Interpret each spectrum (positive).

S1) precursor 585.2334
151.039 = 12 C8H7O3+; 153.055 = 9 C8H9O3+
161.060 = 3; 167.071 = 5 C9H11O3+
299.127 = 3; 313.106 = 4
327.123 = 32 C19H19O5+; 331.153 = 3
341.139 = 5 C20H21O5+; 359.149 = 100 C20H23O6+
371.147 = 6
Best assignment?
Likely formula C31H36O11 ([M+H]+, ion C31H37O11+). Confidence 0.78. Retention time: 4.9 min.

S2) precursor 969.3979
138.091 = 5 C8H12NO+; 166.086 = 16 C9H12NO2+
309.125 = 12; 327.134 = 39 C18H19N2O4+
339.134 = 4 C19H19N2O4+; 359.160 = 9 C19H23N2O5+
369.144 = 23 C20H21N2O5+; 371.159 = 12
416.198 = 5 C25H26N3O3+; 432.191 = 16 C25H26N3O4+
448.186 = 23 C25H26N3O5+; 460.187 = 44 C26H26N3O5+
471.175 = 5 C36H23O+; 480.213 = 48 C26H30N3O6+
492.213 = 100 C27H30N3O6+; 613.266 = 40
636.253 = 5; 645.292 = 23 C35H41N4O8+
Which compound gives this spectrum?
Likely formula C47H60N4O18 ([M+H]+, ion C47H61N4O18+). Likely class: Tetrapyrroles and derivatives. Confidence 0.87. Retention time: 5.0 min.
Structure candidates for C47H60N4O18 [M+H]+, most likely first: C=CC1=C(C)C(Cc2[nH]c(C3c4[nH]c(Cc5[nH]c(C=O)c(C)c5CCOC5OC(COC6OC(CO)C(O)C(O)C6O)C(O)C(O)C5O)c(C)c4C(=O)C3C(=O)OC)c(CCC(=O)O)c2C)NC1=O (in silico) (0.04); C=CC1=C(C)C(Cc2[nH]c(C3c4[nH]c(Cc5[nH]c(C=O)c(C)c5CCOC5OC(CO)C(O)C(O)C5OC5OC(CO)C(O)C(O)C5O)c(C)c4C(=O)C3C(=O)OC)c(CCC(=O)O)c2C)NC1=O (in silico) (0.03); C=CC1=C(C)C(Cc2[nH]c(C3c4[nH]c(Cc5[nH]c(C=O)c(C)c5CCOC5OC(CO)C(O)C(O)C5O)c(C)c4C(=O)C3C(=O)OC)c(CCC(=O)OC3OC(CO)C(O)C(O)C3O)c2C)NC1=O (in silico) (0.03); not listed (0.90)

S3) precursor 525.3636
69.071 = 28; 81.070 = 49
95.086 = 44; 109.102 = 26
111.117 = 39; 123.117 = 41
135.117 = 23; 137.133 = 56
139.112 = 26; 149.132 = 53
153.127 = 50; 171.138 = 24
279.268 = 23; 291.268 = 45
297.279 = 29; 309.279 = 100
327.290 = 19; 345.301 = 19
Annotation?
Losses from the precursor: C6H12O6 to 345.301. Low-mass fragments fit 171.138 C10H19O2+, 153.127 C10H17O+, 149.132 C11H17+, 139.112 C9H15O+, 137.133 C10H17+, 135.117 C10H15+, 123.117 C9H15+, 111.117 C8H15+, 109.102 C8H13+, 95.086 C7H11+. Retention time: 5.0 min.

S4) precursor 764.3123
137.060 = 18 C8H9O2+; 151.039 = 49 C8H7O3+
163.075 = 4 C10H11O2+; 167.070 = 10 C9H11O3+
179.070 = 6 C10H11O3+; 181.050 = 14 C9H9O4+
191.070 = 100 C11H11O3+; 203.070 = 5 C12H11O3+
205.086 = 5 C12H13O3+; 209.081 = 7 C11H13O4+
233.081 = 5 C13H13O4+; 235.096 = 6 C13H15O4+
263.091 = 23 C14H15O5+; 327.122 = 5 C19H19O5+
355.117 = 14 C20H19O6+; 357.132 = 4
369.134 = 5 C21H21O6+; 387.144 = 60 C21H23O7+
What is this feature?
Tentatively COc1cc(C2OC(c3cc(OC)c(OC(CO)C(O)c4ccc(OC5OC(CO)C(O)C(O)C5O)c(OC)c4)c(OC)c3)C3COCC23)ccc1O or a related isomer (C37H46O16, [M+NH4]+). Likely class: Lignan glycosides. Confidence 0.52. Retention time: 5.0 min.

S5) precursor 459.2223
85.029 = 4 C4H5O2+; 95.086 = 6 C7H11+
105.018 = 3; 107.086 = 3
109.102 = 35 C8H13+; 119.086 = 29 C9H11+
121.101 = 5 C9H13+; 123.081 = 4
127.039 = 5 C6H7O3+; 133.101 = 10 C10H13+
135.117 = 67 C10H15+; 137.096 = 5 C9H13O+
145.049 = 3; 149.133 = 4
151.148 = 4; 175.148 = 50 C13H19+
193.159 = 88 C13H21O+; 211.169 = 100 C13H23O2+
What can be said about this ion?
Tentatively CC1=CC(=O)CC(C)(C)C1CCC(C)OC1OC(COC(=O)CC(=O)O)C(O)C(O)C1O or a related isomer (C22H34O10, [M+H]+). Likely class: Fatty Acyls. Confidence 0.70. Retention time: 5.1 min.
Structure candidates for C22H34O10 [M+H]+, most likely first: CC1=CC(=O)CC(C)(C)C1CCC(C)OC1OC(COC(=O)CC(=O)O)C(O)C(O)C1O (0.70); not listed (0.30)

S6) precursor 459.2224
71.050 = 8 C4H7O+; 85.029 = 14 C4H5O2+
95.086 = 7 C7H11+; 105.019 = 17 C3H5O4+
107.086 = 5 C8H11+; 109.101 = 33 C8H13+
119.086 = 30 C9H11+; 121.101 = 7 C9H13+
123.080 = 5 C8H11O+; 123.117 = 20 C9H15+
127.039 = 18 C6H7O3+; 133.101 = 13 C10H13+
135.117 = 56 C10H15+; 137.096 = 6 C9H13O+
145.049 = 8 C6H9O4+; 175.148 = 67 C13H19+
193.159 = 100 C13H21O+; 211.169 = 93 C13H23O2+
Identity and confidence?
Tentatively CC1=CC(=O)CC(C)(C)C1CCC(C)OC1OC(COC(=O)CC(=O)O)C(O)C(O)C1O or a related isomer (C22H34O10, [M+H]+). Likely class: Fatty Acyls. Confidence 0.70. Retention time: 5.1 min.
Structure candidates for C22H34O10 [M+H]+, most likely first: CC1=CC(=O)CC(C)(C)C1CCC(C)OC1OC(COC(=O)CC(=O)O)C(O)C(O)C1O (0.70); not listed (0.30)

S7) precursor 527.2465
243.048 = 9 C8H12NaO7+; 245.063 = 8 C8H14NaO7+
261.183 = 5 C15H26NaO2+; 263.198 = 6 C15H28NaO2+
279.193 = 18 C15H28NaO3+; 287.037 = 50 C9H12NaO9+
289.053 = 81 C9H14NaO9+; 441.246 = 3
483.257 = 19 C23H40NaO9+ (CO2 lost); 527.246 = 100 C24H40NaO11+ (precursor)
Annotation?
Likely formula C24H40O11 ([M+Na]+, ion C24H40NaO11+). Confidence 0.89. Retention time: 5.1 min.

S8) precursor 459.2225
71.050 = 39 C4H7O+; 85.029 = 45 C4H5O2+
87.008 = 13 C3H3O3+; 97.029 = 15 C5H5O2+
105.019 = 50 C3H5O4+; 107.086 = 18 C8H11+
109.029 = 16 C6H5O2+; 109.102 = 15 C8H13+
119.086 = 27 C9H11+; 121.101 = 14 C9H13+
123.117 = 78 C9H15+; 127.039 = 54 C6H7O3+
133.101 = 26 C10H13+; 135.117 = 26 C10H15+
145.049 = 22 C6H9O4+; 175.148 = 100 C13H19+
193.159 = 93 C13H21O+; 211.169 = 31 C13H23O2+
Annotation?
Tentatively CC1=CC(=O)CC(C)(C)C1CCC(C)OC1OC(COC(=O)CC(=O)O)C(O)C(O)C1O or a related isomer (C22H34O10, [M+H]+). Likely class: Fatty Acyls. Confidence 0.65. Retention time: 5.1 min.
Structure candidates for C22H34O10 [M+H]+, most likely first: CC1=CC(=O)CC(C)(C)C1CCC(C)OC1OC(COC(=O)CC(=O)O)C(O)C(O)C1O (0.65); not listed (0.35)

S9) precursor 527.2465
243.048 = 8 C8H12NaO7+; 245.063 = 7 C8H14NaO7+
261.183 = 5 C15H26NaO2+; 263.199 = 6 C15H28NaO2+
279.193 = 19 C15H28NaO3+; 287.037 = 52 C9H12NaO9+
289.053 = 85 C9H14NaO9+; 441.246 = 5 C21H38NaO8+ (C3H2O3 lost)
483.257 = 17 C23H40NaO9+ (CO2 lost); 527.247 = 100 C24H40NaO11+ (precursor)
What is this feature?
Likely formula C24H40O11 ([M+Na]+, ion C24H40NaO11+). Confidence 0.89. Retention time: 5.1 min.

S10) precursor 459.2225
71.050 = 14 C4H7O+; 85.029 = 20 C4H5O2+
95.086 = 13 C7H11+; 97.029 = 10 C5H5O2+
105.019 = 23 C3H5O4+; 107.086 = 10 C8H11+
109.101 = 49 C8H13+; 119.086 = 46 C9H11+
121.101 = 12 C9H13+; 123.117 = 33 C9H15+
127.039 = 24 C6H7O3+; 133.101 = 24 C10H13+
135.117 = 84 C10H15+; 137.096 = 11 C9H13O+
145.050 = 10 C6H9O4+; 175.148 = 100 C13H19+
193.159 = 100 C13H21O+; 211.169 = 77 C13H23O2+
Identity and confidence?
Tentatively CC1=CC(=O)CC(C)(C)C1CCC(C)OC1OC(COC(=O)CC(=O)O)C(O)C(O)C1O or a related isomer (C22H34O10, [M+H]+). Likely class: Fatty Acyls. Confidence 0.69. Retention time: 5.2 min.
Structure candidates for C22H34O10 [M+H]+, most likely first: CC1=CC(=O)CC(C)(C)C1CCC(C)OC1OC(COC(=O)CC(=O)O)C(O)C(O)C1O (0.69); not listed (0.31)

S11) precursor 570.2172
61.029 = 2; 69.034 = 3
85.029 = 62 C4H5O2+; 91.055 = 100 C7H7+
97.029 = 15 C5H5O2+; 99.044 = 2
107.049 = 4; 109.029 = 4 C6H5O2+
127.039 = 28 C6H7O3+; 145.049 = 58 C6H9O4+
163.060 = 18 C6H11O5+; 229.086 = 5 C14H13O3+
What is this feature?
Tentatively O=C(OCc1ccccc1)c1ccccc1OC1OC(COC2OC(CO)C(O)C(O)C2O)C(O)C(O)C1O or a related isomer (C26H32O13, [M+NH4]+). Confidence 0.52. Retention time: 5.2 min.
Structure candidates for C26H32O13 [M+NH4]+, most likely first: O=C(OCc1ccccc1)c1ccccc1OC1OC(COC2OC(CO)C(O)C(O)C2O)C(O)C(O)C1O (0.18); not listed (0.82)

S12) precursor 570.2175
61.029 = 3; 69.034 = 4
73.029 = 2; 85.029 = 64 C4H5O2+
91.055 = 100 C7H7+; 97.029 = 14 C5H5O2+
107.049 = 3; 109.029 = 3
123.117 = 2; 127.039 = 29 C6H7O3+
145.049 = 62 C6H9O4+; 163.060 = 15 C6H11O5+
184.074 = 2; 213.966 = 2
229.086 = 3
What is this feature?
Tentatively O=C(OCc1ccccc1)c1ccccc1OC1OC(COC2OC(CO)C(O)C(O)C2O)C(O)C(O)C1O or a related isomer (C26H32O13, [M+NH4]+). Confidence 0.52. Retention time: 5.2 min.
Structure candidates for C26H32O13 [M+NH4]+, most likely first: O=C(OCc1ccccc1)c1ccccc1OC1OC(COC2OC(CO)C(O)C(O)C2O)C(O)C(O)C1O (0.18); not listed (0.82)

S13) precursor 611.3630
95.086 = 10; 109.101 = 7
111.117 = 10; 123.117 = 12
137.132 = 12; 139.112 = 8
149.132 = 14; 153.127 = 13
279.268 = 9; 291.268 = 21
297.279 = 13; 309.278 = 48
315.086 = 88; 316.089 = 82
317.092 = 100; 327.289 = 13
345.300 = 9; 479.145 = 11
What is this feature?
Low-mass fragments fit 153.127 C10H17O+, 149.132 C11H17+, 139.112 C9H15O+, 137.132 C10H17+, 123.117 C9H15+, 111.117 C8H15+, 109.101 C8H13+, 95.086 C7H11+. Retention time: 5.3 min.

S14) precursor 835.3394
351.098 = 15 C19H15N2O5+; 366.121 = 21 C20H18N2O5+•
383.124 = 22 C20H19N2O6+; 456.156 = 13 C26H22N3O5+
476.183 = 14 C26H26N3O6+; 486.167 = 12 C27H24N3O6+
488.183 = 13 C27H26N3O6+; 518.192 = 23 C28H28N3O7+
519.201 = 23; 536.200 = 24 C25H32N2O11+•
550.218 = 30 C29H32N3O8+; 551.225 = 13 C26H35N2O11+
609.233 = 20; 641.260 = 42
680.242 = 39; 681.252 = 25 C34H39N3O12+•
712.273 = 66 C35H42N3O13+; 713.279 = 100
Annotation?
Ion formula probably C42H51N4O14+. Confidence 0.76. Retention time: 5.4 min.

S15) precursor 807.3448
138.092 = 5 C8H12NO+; 166.086 = 18 C9H12NO2+
309.123 = 13 C18H17N2O3+; 327.134 = 50 C18H19N2O4+
337.117 = 4; 339.134 = 5 C19H19N2O4+
359.159 = 11; 369.144 = 30 C20H21N2O5+
371.160 = 20 C20H23N2O5+; 416.196 = 4 C25H26N3O3+
432.192 = 14 C25H26N3O4+; 448.186 = 23 C25H26N3O5+
460.187 = 37 C26H26N3O5+; 480.213 = 48 C26H30N3O6+
492.213 = 100 C27H30N3O6+; 613.267 = 16 C34H37N4O7+
645.292 = 8 C35H41N4O8+; 745.776 = 4
What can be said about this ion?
Tentatively C=CC1=C(C)C(Cc2[nH]c(C3c4[nH]c(Cc5[nH]c(C=O)c(C)c5CCOC5OC(CO)C(O)C(O)C5O)c(C)c4C(=O)C3C(=O)OC)c(CCC(=O)O)c2C)NC1=O or a related isomer (C41H50N4O13, [M+H]+). Likely class: Tetrapyrroles and derivatives. Confidence 0.59. Retention time: 5.4 min.
Structure candidates for C41H50N4O13 [M+H]+, most likely first: C=CC1=C(C)C(Cc2[nH]c(C3c4[nH]c(Cc5[nH]c(C=O)c(C)c5CCOC5OC(CO)C(O)C(O)C5O)c(C)c4C(=O)C3C(=O)OC)c(CCC(=O)O)c2C)NC1=O (0.59); not listed (0.41)

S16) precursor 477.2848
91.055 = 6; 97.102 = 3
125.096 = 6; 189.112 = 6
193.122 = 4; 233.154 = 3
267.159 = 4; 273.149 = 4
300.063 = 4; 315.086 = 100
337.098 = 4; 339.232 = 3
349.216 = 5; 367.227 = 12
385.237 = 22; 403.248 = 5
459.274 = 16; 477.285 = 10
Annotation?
Composition C27H41O7+; not identified further. This scan alone may not settle the call. Much of the strong signal is not assigned to this ion. Retention time: 5.6 min.

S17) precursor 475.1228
91.055 = 100 C7H7+; 129.018 = 4 C5H5O4+
191.033 = 9 C10H7O4+; 203.034 = 4
233.045 = 14 C12H9O5+; 245.044 = 7 C13H9O5+
257.082 = 7 C15H13O4+; 269.080 = 4
293.081 = 43 C18H13O4+; 311.092 = 21 C18H15O5+
317.081 = 6 C20H13O4+; 323.092 = 5 C19H15O5+
335.091 = 74 C20H15O5+; 353.102 = 28 C20H17O6+
383.223 = 5; 421.091 = 6
439.102 = 18 C23H19O9+ (2 H2O lost); 457.112 = 10
Annotation?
Ion formula probably C23H23O11+. Confidence 0.83. Retention time: 5.6 min.

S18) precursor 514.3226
89.060 = 10 C4H9O2+; 133.086 = 8 C6H13O3+
177.112 = 2; 215.128 = 100 C11H19O4+
259.154 = 16 C13H23O5+; 303.180 = 14
347.206 = 7; 391.232 = 4
435.260 = 2; 479.285 = 12 C23H43O10+ (H2O + NH3 lost)
Which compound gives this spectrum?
Likely formula C23H44O11 ([M+NH4]+, ion C23H48NO11+). Confidence 0.88. Retention time: 5.7 min.
Structure candidates for C23H44O11 [M+NH4]+, most likely first: O=C(O)CCCCCCCC(=O)OCCOCCOCCOCCOCCOCCOCCO (in silico) (0.15); O=C(CCCCCCCC(=O)OCCOCCOCCOCCO)OCCOCCOCCO (in silico) (0.07); not listed (0.78)

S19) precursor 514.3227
89.060 = 10 C4H9O2+; 133.086 = 7 C6H13O3+
177.112 = 2; 215.128 = 100 C11H19O4+
259.154 = 17 C13H23O5+; 303.181 = 14
347.206 = 6; 391.233 = 3
479.285 = 12 C23H43O10+ (H2O + NH3 lost); 497.297 = 2
Which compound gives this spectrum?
Likely formula C23H44O11 ([M+NH4]+, ion C23H48NO11+). Confidence 0.88. Retention time: 5.7 min.
Structure candidates for C23H44O11 [M+NH4]+, most likely first: O=C(O)CCCCCCCC(=O)OCCOCCOCCOCCOCCOCCOCCO (in silico) (0.15); O=C(CCCCCCCC(=O)OCCOCCOCCOCCO)OCCOCCOCCO (in silico) (0.07); not listed (0.78)

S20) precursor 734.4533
87.045 = 3; 89.060 = 32 C4H9O2+
125.097 = 2; 133.086 = 23 C6H13O3+
177.112 = 6 C8H17O4+; 215.128 = 100 C11H19O4+
241.144 = 3; 259.154 = 22 C13H23O5+
303.180 = 18 C15H27O6+; 347.207 = 9 C17H31O7+
391.233 = 3; 435.259 = 2
699.416 = 2
Annotation?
Likely formula C33H64O16 ([M+NH4]+, ion C33H68NO16+). Confidence 0.87. Retention time: 5.8 min.

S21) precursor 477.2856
97.102 = 5 C7H13+; 125.096 = 8 C8H13O+
151.075 = 21 C9H11O2+; 175.112 = 5 C12H15O+
189.112 = 10 C9H17O4+; 193.122 = 10 C12H17O2+
233.154 = 6 C15H21O2+; 267.159 = 16 C15H23O4+
273.148 = 6 C17H21O3+; 315.086 = 100
349.216 = 7 C24H29O2+; 357.243 = 5 C23H33O3+
367.226 = 21 C24H31O3+; 385.237 = 35 C24H33O4+ (C3H8O3 lost)
403.248 = 11 C24H35O5+ (C3H6O2 lost); 433.257 = 6
459.274 = 30 C27H39O6+ (H2O lost); 477.285 = 20 C27H41O7+ (precursor)
Which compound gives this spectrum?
Composition C27H41O7+; not identified further. This scan alone may not settle the call. Confidence 0.96. Retention time: 5.9 min.

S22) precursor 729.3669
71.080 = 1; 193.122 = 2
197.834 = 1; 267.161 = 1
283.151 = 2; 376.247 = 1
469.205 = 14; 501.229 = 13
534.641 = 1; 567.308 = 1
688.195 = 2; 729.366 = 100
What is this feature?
No confident match or formula. Retention time: 5.9 min.

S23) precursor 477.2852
97.102 = 12 C7H13+; 125.096 = 21 C8H13O+
147.117 = 13 C11H15+; 151.075 = 23 C9H11O2+
189.112 = 27 C9H17O4+; 193.122 = 16 C12H17O2+
227.126 = 10; 233.154 = 13 C15H21O2+
267.160 = 15 C15H23O4+; 273.148 = 18 C17H21O3+
315.086 = 100; 349.216 = 18 C24H29O2+
357.243 = 11 C23H33O3+; 367.227 = 56 C24H31O3+
385.237 = 94 C24H33O4+ (C3H8O3 lost); 403.248 = 24 C24H35O5+ (C3H6O2 lost)
459.274 = 66 C27H39O6+ (H2O lost); 477.284 = 43 C27H41O7+ (precursor)
Annotation?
Composition C27H41O7+; not identified further. Confidence 0.99. Retention time: 6.0 min.

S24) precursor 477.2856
81.034 = 5 C5H5O+; 81.070 = 5 C6H9+
97.101 = 7 C7H13+; 125.096 = 7 C8H13O+
147.117 = 7 C11H15+; 151.075 = 28 C9H11O2+
189.112 = 12 C9H17O4+; 193.122 = 6 C12H17O2+
233.153 = 5 C15H21O2+; 267.159 = 7 C15H23O4+
273.148 = 5 C17H21O3+; 315.086 = 100
349.215 = 7; 367.227 = 18 C24H31O3+
385.237 = 35 C24H33O4+ (C3H8O3 lost); 403.248 = 7 C24H35O5+ (C3H6O2 lost)
459.274 = 25 C27H39O6+ (H2O lost); 477.285 = 27 C27H41O7+ (precursor)
What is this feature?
Composition C27H41O7+; not identified further. This scan alone may not settle the call. Confidence 0.96. Retention time: 6.0 min.

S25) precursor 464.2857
87.044 = 11 C4H7O2+; 89.060 = 100 C4H9O2+
93.071 = 6 C7H9+; 121.065 = 88 C8H9O+
124.047 = 6; 131.071 = 5 C6H11O3+
133.086 = 68 C6H13O3+; 147.081 = 6 C10H11O+
165.091 = 66 C10H13O2+; 177.112 = 25 C8H17O4+
209.117 = 21 C12H17O3+; 223.023 = 7
302.074 = 12; 447.259 = 24 C22H39O9+ (NH3 lost)
Best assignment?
[M+NH4]+ of C22H38O9; best candidate, uncertain: OCCOCCOCCOCCOCCOCCOCCOCCOc1ccccc1. Likely class: Phenol ethers. Confidence 0.68. Retention time: 6.0 min.
Structure candidates for C22H38O9 [M+NH4]+, most likely first: OCCOCCOCCOCCOCCOCCOCCOCCOc1ccccc1 (0.68); not listed (0.32)

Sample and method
Organism or sample type: Kerria japonica
Mass spectrometer: Orbitrap Fusion
Study design: Methanolic extracts of three plant species known to produce the moroidin peptide were analysed by mass spectrometry. The design compares different species and tissues rather than treatments.
Preparation in this study: Methanolic extracts of plant tissue analysed on an Orbitrap Fusion mass spectrometer.
This injection: extract: methanol; material: leaf; method: Orbitrap Fusion
Dataset: Moroidin producing plant extracts
